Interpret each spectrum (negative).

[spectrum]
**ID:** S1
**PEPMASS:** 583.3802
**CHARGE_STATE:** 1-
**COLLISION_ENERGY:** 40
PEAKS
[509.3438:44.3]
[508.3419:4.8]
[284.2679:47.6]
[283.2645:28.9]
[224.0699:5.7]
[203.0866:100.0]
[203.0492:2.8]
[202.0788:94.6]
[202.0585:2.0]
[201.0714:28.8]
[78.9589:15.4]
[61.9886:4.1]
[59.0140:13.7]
Likely the lipid LPC 18:0 (C26H54NO7P, [M+CH3COO]-). The selected precursor is its M+1 isotope peak. Retention 1.1 min.

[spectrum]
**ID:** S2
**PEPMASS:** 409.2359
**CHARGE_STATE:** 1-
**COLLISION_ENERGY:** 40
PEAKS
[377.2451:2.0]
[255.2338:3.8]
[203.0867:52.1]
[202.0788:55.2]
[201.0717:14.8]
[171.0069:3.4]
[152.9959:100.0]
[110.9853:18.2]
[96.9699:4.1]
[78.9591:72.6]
Tentatively the lipid LPA 16:0 (C19H39O7P, [M-H]-). Retention 0.6 min.
Peak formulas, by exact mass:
- 78.9591: O3P-
- 96.9699: H2O4P-
- 110.9853: CH4O4P-
- 152.9959: C3H6O5P-

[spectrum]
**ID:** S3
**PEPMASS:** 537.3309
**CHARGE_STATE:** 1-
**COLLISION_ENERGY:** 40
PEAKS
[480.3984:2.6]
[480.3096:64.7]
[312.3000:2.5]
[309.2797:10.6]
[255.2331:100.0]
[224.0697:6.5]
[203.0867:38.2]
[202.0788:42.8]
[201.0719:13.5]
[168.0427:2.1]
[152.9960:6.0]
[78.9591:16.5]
Candidate ion formulas, none certain: C25H50N2O8P- (score 0.19, explains 87%). Retention 0.5 min.

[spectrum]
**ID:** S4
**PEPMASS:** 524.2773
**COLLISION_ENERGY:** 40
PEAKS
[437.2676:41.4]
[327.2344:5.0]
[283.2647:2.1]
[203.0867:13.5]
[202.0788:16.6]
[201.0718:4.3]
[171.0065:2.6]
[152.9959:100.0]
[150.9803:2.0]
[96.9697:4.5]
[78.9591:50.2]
Ion C27H43NO7P-, likely [M-H]- of C27H44NO7P; structure open. The spectrum may be mixed. Retention 0.7 min.
Peak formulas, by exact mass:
- 78.9591: O3P-
- 96.9697: H2O4P-
- 152.9959: C3H6O5P-

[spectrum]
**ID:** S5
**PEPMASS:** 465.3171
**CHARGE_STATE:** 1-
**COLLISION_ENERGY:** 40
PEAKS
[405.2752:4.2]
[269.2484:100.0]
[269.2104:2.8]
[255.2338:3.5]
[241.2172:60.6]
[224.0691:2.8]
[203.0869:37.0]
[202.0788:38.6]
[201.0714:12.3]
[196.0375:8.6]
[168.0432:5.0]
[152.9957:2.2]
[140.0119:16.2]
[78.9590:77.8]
Likely the lipid LPE O-18:1 (C23H48NO6P, [M-H]-). The selected precursor is its M+1 isotope peak. Retention 0.6 min.

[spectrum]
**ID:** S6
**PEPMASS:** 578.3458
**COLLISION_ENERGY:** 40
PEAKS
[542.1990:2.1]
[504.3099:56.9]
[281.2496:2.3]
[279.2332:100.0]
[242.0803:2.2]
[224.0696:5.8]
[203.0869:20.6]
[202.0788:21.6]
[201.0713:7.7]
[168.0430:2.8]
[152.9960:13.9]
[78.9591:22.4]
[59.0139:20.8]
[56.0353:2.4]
Likely the lipid LPC 18:2 (C26H50NO7P, [M+CH3COO]-). Retention 0.6 min.
Peak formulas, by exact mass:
- 59.0139: C2H3O2-
- 78.9591: O3P-
- 152.9960: C3H6O5P-
- 224.0696: C7H15NO5P-
- 279.2332: C18H31O2-
- 504.3099: C25H47NO7P- (loss of C3H6O2)

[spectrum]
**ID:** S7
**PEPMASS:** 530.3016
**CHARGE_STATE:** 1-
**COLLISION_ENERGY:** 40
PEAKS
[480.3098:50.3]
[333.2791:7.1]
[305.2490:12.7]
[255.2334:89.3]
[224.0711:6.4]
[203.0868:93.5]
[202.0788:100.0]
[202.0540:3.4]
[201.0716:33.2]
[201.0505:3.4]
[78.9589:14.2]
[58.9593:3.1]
Candidate ion formulas, none certain: C24H50ClNO7P- (score 0.39, explains 89%). Retention 0.7 min.

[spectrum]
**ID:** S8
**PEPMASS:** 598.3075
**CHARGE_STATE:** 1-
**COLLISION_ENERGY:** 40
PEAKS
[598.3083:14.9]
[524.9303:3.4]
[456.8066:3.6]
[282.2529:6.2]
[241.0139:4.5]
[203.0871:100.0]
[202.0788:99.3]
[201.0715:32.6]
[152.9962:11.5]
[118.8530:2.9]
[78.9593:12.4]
Likely the lipid LPI 18:1 (C27H51O12P, [M-H]-). The selected precursor is its M+1 isotope peak. Retention 1.1 min.

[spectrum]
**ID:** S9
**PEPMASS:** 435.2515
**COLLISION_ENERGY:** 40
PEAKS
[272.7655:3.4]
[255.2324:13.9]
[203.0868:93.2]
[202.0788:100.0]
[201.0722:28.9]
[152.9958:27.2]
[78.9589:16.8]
Candidate ion formulas, none certain: C21H40O7P- (score 0.85, explains 82%). If right, neutral C21H41O7P, [M-H]-. Under C21H40O7P-: fragment formulas: 255.2324 C16H31O2-, 152.9958 C3H6O5P-, 78.9589 O3P-. Retention 0.9 min.

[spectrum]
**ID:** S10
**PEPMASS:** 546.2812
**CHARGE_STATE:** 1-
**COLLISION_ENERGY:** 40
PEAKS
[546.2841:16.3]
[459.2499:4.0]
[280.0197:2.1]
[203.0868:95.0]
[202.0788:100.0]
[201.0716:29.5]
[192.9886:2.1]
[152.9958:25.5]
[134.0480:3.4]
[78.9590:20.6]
Likely the lipid LPS 18:0 (C24H48NO9P, [M+Na-2H]-). This ion alone may not settle the call. Retention 1.2 min.
Peak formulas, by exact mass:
- 78.9590: O3P-
- 459.2499: C21H41NaO7P- (loss of C3H5NO2)
- 546.2841: C24H46NNaO9P- precursor

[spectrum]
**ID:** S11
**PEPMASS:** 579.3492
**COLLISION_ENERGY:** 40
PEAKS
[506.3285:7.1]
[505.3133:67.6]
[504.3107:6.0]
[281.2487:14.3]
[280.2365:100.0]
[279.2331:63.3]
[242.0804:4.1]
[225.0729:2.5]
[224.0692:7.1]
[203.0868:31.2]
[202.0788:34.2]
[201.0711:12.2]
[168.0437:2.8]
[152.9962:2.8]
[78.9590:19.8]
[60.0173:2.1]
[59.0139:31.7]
Ion formula probably C28H53NO9P-. Likely class: Glycerophospholipids. The selected precursor is its M+1 isotope peak. Retention 0.5 min.

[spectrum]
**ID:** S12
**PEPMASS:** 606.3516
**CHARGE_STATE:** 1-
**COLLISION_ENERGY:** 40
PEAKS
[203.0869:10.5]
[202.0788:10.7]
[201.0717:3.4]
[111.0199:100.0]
Fragments with one fitting formula: 111.0199 C4H3N2O2-. Candidate ion formulas, none certain: C28H53N3O9P- (score 0.72, explains 100%). If right, neutral C28H54N3O9P, [M-H]-. Retention 0.8 min.

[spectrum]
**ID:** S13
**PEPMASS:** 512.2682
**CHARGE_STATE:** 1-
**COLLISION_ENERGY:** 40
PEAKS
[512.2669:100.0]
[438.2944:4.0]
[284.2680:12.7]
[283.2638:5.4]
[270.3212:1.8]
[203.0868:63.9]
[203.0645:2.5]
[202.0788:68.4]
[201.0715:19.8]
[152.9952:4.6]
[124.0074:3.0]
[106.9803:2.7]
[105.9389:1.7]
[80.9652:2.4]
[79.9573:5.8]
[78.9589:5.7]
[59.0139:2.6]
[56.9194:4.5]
Ion formula probably C26H42NO7S-. This spectrum alone may not be enough to confirm it. Retention 0.6 min.
Peak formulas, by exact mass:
- 124.0074: C2H6NO3S-
- 283.2638: C18H35O2-
- 512.2669: C26H42NO7S- precursor
Ranked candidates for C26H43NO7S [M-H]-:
- CC(C=CC(=O)NCCS(=O)(=O)O)C1CCC2C3C(O)C(O)C4CC(O)CCC4(C)C3CCC12C (11%)
- something else (89%)

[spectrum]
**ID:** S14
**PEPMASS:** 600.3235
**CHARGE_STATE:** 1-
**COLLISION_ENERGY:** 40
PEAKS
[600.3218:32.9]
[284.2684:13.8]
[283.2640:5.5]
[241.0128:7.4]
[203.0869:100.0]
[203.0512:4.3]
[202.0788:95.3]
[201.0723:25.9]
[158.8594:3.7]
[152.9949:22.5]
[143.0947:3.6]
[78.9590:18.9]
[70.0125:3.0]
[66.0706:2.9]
Likely the lipid LPI 18:0 (C27H53O12P, [M-H]-). The selected precursor is its M+1 isotope peak. Retention 0.9 min.

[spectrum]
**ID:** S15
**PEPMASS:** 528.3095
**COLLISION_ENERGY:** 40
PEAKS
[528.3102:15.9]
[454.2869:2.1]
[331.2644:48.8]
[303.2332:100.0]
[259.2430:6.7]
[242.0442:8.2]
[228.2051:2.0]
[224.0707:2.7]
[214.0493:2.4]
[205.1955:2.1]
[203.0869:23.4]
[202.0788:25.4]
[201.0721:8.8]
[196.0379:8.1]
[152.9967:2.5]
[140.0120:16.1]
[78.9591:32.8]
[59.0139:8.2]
Ion formula probably C27H47NO7P-. The spectrum may be mixed. Retention 0.5 min.
Peak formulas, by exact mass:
- 59.0139: C2H3O2-
- 78.9591: O3P-
- 140.0120: C2H7NO4P-
- 196.0379: C5H11NO5P-
- 242.0442: C6H13NO7P-
- 259.2430: C19H31-
- 303.2332: C20H31O2-
- 331.2644: C22H35O2-
- 528.3102: C27H47NO7P- precursor

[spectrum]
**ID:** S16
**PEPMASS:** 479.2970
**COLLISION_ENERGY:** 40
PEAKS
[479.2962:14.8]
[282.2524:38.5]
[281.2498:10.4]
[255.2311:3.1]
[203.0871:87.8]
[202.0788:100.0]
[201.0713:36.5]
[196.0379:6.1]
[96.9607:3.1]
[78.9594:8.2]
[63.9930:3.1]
Likely the lipid LPE 18:1 (C23H46NO7P, [M-H]-). The selected precursor is its M+1 isotope peak. Retention 1.0 min.

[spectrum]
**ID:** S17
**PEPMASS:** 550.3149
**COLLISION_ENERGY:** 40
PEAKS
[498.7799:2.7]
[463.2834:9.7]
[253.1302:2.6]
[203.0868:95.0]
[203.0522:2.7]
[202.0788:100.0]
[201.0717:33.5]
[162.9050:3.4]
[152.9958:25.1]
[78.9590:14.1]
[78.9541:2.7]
Ion formula probably C26H49NO9P-. Likely class: Glycerophospholipids. This ion alone may not settle the call. Retention 1.0 min.
Peak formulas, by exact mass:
- 78.9590: O3P-
- 152.9958: C3H6O5P-
- 463.2834: C23H44O7P- (loss of C3H5NO2)

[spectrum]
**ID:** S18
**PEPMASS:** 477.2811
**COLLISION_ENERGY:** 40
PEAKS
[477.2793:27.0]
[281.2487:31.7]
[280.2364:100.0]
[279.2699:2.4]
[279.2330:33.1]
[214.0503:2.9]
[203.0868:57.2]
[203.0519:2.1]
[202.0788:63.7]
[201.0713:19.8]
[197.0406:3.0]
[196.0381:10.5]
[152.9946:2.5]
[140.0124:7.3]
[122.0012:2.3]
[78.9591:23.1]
Composition C23H43NO7P-; not identified further. The selected precursor is its M+1 isotope peak. Retention 0.6 min.

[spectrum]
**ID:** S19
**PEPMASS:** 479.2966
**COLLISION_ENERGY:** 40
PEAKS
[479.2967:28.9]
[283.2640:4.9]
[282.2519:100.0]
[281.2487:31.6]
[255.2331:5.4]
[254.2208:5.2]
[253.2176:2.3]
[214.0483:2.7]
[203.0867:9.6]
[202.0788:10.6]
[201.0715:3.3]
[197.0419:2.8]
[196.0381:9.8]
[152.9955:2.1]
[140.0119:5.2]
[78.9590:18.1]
Composition C23H45NO7P-; not identified further. The selected precursor is its M+1 isotope peak. Retention 0.6 min.

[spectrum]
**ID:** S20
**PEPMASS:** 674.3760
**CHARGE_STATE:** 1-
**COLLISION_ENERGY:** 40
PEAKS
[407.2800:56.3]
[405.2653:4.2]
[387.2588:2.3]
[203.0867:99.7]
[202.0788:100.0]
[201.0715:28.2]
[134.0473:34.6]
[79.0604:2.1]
Fragments with one fitting formula: 134.0473 C5H4N5-. Commonly read as 134.0473 (deprotonated adenine), though other structures fit. Candidate ion formulas, none certain: C34H52N5O9- (score 0.19, explains 86%). Retention 1.2 min.

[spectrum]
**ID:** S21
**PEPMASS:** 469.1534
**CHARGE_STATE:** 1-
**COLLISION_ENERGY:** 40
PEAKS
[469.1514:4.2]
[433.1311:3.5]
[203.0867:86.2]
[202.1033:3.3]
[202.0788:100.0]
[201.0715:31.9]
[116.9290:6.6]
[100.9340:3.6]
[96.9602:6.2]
Candidate ion formulas, none certain: C22H29O9S- (score 0.81, explains 82%). If right, neutral C22H30O9S, [M-H]-. Retention 1.2 min.

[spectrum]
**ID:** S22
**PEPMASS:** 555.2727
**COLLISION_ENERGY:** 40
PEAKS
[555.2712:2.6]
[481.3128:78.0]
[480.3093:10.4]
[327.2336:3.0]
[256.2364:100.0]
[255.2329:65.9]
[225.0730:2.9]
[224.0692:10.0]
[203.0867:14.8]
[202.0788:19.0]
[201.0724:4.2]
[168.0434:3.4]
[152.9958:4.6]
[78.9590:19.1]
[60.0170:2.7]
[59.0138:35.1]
Ion formula probably C28H44O9P-. This spectrum alone may not be enough to confirm it. Some main peaks are unassigned, so the spectrum may be mixed. The spectrum may be mixed. Retention 0.5 min.

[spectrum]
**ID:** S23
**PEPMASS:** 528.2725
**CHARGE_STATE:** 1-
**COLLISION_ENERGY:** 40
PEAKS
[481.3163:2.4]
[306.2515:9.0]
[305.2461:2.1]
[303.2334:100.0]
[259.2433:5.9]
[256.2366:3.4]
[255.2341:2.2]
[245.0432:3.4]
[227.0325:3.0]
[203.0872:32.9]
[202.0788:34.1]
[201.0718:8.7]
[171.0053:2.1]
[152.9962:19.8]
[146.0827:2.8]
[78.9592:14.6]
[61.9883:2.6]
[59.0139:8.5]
Ion formula probably C26H43NO8P-. Retention 0.5 min.
Peak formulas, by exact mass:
- 59.0139: C2H3O2-
- 78.9592: O3P-
- 152.9962: C3H6O5P-
- 259.2433: C19H31-
- 303.2334: C20H31O2-
Ranked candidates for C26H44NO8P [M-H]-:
- CCCCCC=CCC=CCC=CCC=CCCCC(=O)OC(COC=O)COP(=O)(O)OCCN (in silico) (13%)
- CCCCCC=CCC=CCC=CCC=CCCCC(=O)OCC(COP(=O)(O)OCCN)OC=O (in silico) (3%)
- something else (84%)

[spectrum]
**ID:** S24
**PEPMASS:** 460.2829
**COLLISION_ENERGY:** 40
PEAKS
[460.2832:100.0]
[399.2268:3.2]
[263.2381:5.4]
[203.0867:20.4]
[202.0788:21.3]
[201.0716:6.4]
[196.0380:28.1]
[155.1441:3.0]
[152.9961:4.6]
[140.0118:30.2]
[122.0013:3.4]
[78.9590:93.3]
Tentatively the lipid LPE O-18:3 (C23H44NO6P, [M-H]-). Retention 0.6 min.
Peak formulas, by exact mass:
- 78.9590: O3P-
- 140.0118: C2H7NO4P-
- 152.9961: C3H6O5P-
- 196.0380: C5H11NO5P-
- 263.2381: C18H31O-
- 460.2832: C23H43NO6P- precursor

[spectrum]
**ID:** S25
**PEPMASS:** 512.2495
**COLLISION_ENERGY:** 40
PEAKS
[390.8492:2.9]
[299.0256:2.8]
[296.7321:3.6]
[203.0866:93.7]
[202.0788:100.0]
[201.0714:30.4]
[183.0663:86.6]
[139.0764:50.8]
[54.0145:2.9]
Candidate ion formulas, none certain: C25H38NO10- (score 0.89, explains 86%). If right, neutral C25H39NO10, [M-H]-. Under C25H38NO10-: fragment formulas: 183.0663 C9H11O4-, 139.0764 C8H11O2-. Retention 1.1 min.

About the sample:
MS platform: Thermo Orbitrap Exploris 120
Sample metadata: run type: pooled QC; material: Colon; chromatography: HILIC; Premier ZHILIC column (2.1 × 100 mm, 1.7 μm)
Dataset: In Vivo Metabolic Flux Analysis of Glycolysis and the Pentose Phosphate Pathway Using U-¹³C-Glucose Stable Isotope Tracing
